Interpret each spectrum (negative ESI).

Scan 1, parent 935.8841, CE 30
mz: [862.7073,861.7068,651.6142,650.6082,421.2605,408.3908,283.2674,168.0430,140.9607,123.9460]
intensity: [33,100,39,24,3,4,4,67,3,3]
Tentative composition C59H116NO6-. What was isolated is the M+1 isotope of that ion. The spectrum may be mixed. Eluted at 18.1 min.

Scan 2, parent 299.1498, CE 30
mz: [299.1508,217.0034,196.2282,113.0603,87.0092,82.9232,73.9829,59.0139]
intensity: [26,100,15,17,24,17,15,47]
Ion formula C15H23O6-; adduct and structure open. Another ion of the same compound would help confirm this. The spectrum may be mixed. Eluted at 18.0 min.

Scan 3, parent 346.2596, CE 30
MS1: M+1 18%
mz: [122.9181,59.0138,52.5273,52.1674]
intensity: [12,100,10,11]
Ion formula C18H36NO5-; adduct and structure open. A better scan would help confirm this. Estimated probability 0.95. Eluted at 18.0 min.
Peak formulas, by exact mass: 59.0138 C2H3O2-

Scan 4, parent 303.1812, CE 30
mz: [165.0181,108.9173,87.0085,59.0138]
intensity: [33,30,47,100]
Tentative composition C15H27O6-. Estimated probability 0.85. The spectrum may be mixed. Eluted at 18.1 min.
Peak formulas, by exact mass: 87.0085 C3H3O3- | 59.0138 C2H3O2-

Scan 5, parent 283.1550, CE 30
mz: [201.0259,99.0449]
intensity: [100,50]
Ion formula C15H23O5-; adduct and structure open. A better scan would help confirm this. The spectrum may be mixed. Eluted at 18.1 min.

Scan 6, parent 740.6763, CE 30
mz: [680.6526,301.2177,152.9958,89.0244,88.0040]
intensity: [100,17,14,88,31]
Ion formula C45H90NO6-; adduct and structure open. Estimated probability 0.92. The spectrum may be mixed. Eluted at 18.1 min.
Peak formulas, by exact mass: 301.2177 C20H29O2- | 89.0244 C3H5O3- | 88.0040 C2H2NO3-

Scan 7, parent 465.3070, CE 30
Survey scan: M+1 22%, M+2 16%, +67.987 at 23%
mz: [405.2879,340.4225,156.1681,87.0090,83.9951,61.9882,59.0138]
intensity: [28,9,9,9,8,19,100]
Ranked ion formulas (unconfirmed): C24H41N4O5- (score 0.55, explains 72%). Assuming C24H41N4O5-: fragments: 405.2879 C22H37N4O3-, 87.0090 C3H3O3-, 59.0138 C2H3O2-. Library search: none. Eluted at 18.0 min.

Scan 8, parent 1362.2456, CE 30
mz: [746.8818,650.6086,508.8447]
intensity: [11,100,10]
Tentative composition C84H165N2O10-. Another ion of the same compound would help confirm this. Some main peaks are unassigned, so the spectrum may be mixed. Eluted at 18.1 min.

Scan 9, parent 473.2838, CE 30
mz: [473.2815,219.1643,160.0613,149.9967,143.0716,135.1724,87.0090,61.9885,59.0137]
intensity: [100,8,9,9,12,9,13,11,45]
No formula scored well. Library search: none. The spectrum may be mixed. Eluted at 18.1 min.

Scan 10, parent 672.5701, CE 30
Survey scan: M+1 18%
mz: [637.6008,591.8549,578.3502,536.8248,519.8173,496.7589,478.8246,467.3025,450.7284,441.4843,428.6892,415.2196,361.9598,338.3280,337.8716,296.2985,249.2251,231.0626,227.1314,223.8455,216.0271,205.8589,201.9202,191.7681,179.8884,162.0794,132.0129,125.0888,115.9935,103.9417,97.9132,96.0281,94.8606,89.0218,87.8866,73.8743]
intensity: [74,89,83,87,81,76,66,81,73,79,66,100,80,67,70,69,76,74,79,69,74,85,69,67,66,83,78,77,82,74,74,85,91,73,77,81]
Ion formula C40H79ClNO4-; adduct and structure open. Another ion of the same compound would help confirm this. Some main peaks are unassigned, so the spectrum may be mixed. Eluted at 18.0 min.

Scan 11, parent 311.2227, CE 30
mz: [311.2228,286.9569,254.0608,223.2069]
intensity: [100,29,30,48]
Ion formula C18H31O4-; adduct and structure open. A better scan would help confirm this. The spectrum may be mixed. Eluted at 18.0 min.

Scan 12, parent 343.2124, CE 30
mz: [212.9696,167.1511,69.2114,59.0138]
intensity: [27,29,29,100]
Tentative composition C18H31O6-. Estimated probability 0.83. The spectrum may be mixed. Eluted at 18.1 min.
Peak formulas, by exact mass: 59.0138 C2H3O2-

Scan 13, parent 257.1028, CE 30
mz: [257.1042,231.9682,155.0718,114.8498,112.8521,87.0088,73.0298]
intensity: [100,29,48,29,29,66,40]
Tentative composition C12H17O6-. Estimated probability 0.65. The spectrum may be mixed. Eluted at 18.1 min.
Peak formulas, by exact mass: 257.1042 precursor | 155.0718 C8H11O3- | 87.0088 C3H3O3- | 73.0298 C3H5O2-

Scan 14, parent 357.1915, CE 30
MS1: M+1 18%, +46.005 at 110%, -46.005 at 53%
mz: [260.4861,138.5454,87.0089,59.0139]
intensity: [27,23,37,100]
Ion formula C18H29O7-; adduct and structure open. Estimated probability 0.99. Eluted at 18.1 min.
Peak formulas, by exact mass: 87.0089 C3H3O3- | 59.0139 C2H3O2-

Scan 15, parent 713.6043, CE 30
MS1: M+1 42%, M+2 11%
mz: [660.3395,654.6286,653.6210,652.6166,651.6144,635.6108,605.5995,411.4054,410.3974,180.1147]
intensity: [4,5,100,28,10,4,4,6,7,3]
Ranked ion formulas (unconfirmed): C41H81N2O7- (score 0.51, explains 42%). The first would be C39H78N2O5 as [M+CH3COO]-. Assuming C41H81N2O7-: peaks explained: 635.6108 C40H79N2O3-, 605.5995 C39H77N2O2-. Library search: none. Eluted at 18.1 min.

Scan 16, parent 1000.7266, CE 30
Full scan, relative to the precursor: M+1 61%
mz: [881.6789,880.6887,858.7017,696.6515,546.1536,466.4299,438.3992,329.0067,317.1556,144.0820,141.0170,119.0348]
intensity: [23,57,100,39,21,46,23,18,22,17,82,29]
No formula scored well. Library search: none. Eluted at 18.0 min.

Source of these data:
Species: Caenorhabditis elegans
Instrument: Thermo Orbitrap ID-X Tribrid
This injection: method: negative mode lipidomics, C18; genotype: wild type; medium: NGM plates with OP50, 51 mM NaCl; time: day 1 adult; material: whole worms (day 1 adults); sample source: C.Elegans tissue
Data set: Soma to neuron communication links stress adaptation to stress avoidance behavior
